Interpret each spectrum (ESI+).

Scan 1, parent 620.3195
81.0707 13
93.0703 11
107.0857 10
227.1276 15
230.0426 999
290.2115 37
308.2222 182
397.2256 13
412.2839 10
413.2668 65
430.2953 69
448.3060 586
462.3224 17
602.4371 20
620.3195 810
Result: Formula candidates: C29H51NO11P+ 0.51; C34H47NNaO8+ 0.10. The first would be C29H50NO11P as [M+H]+. Assuming C29H51NO11P+: fragments: 448.3060 C26H42NO5+, 413.2668 C19H42O7P+, 308.2222 C18H30NO3+, 230.0426 C5H13NO7P+. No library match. RT = 7.8 min

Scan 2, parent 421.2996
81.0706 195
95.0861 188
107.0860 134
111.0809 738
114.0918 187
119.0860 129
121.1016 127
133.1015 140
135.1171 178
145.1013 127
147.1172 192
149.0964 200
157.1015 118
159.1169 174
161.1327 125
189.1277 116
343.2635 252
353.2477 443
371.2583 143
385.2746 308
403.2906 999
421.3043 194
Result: Losses from the precursor: H2O to 403.2906. Low-mass fragments fit 161.1327 C12H17+, 159.1169 C12H15+, 157.1015 C12H13+, 149.0964 C10H13O+, 147.1172 C11H15+, 145.1013 C11H13+, 135.1171 C10H15+, 133.1015 C10H13+, 119.0860 C9H11+, 114.0918 C6H12NO+, 111.0809 C7H11O+, 107.0860 C8H11+, 95.0861 C7H11+, 81.0706 C6H9+. No formula scored well. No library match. RT = 7.8 min

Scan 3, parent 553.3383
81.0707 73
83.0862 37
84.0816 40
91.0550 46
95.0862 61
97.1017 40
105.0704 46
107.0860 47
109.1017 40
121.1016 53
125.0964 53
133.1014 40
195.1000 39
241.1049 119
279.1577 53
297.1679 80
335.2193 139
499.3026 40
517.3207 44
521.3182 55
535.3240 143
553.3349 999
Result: Low-mass fragments fit 133.1014 C10H13+, 125.0964 C8H13O+, 109.1017 C8H13+, 107.0860 C8H11+, 105.0704 C8H9+, 97.1017 C7H13+, 95.0862 C7H11+, 91.0550 C7H7+, 84.0816 C5H10N+, 83.0862 C6H11+, 81.0707 C6H9+. No formula scored well. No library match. RT = 8.0 min

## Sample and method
Sample origin: Mus musculus
Acquired on: Q Exactive
Preparation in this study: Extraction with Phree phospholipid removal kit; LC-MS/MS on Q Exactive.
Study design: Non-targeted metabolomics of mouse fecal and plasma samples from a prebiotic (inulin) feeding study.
Sample metadata: treatment: inulin prebiotic; material: feces; extract: Phree phospholipid removal kit
Dataset: Plasma and Fecal Samples
Tags: metabolomics, plasma
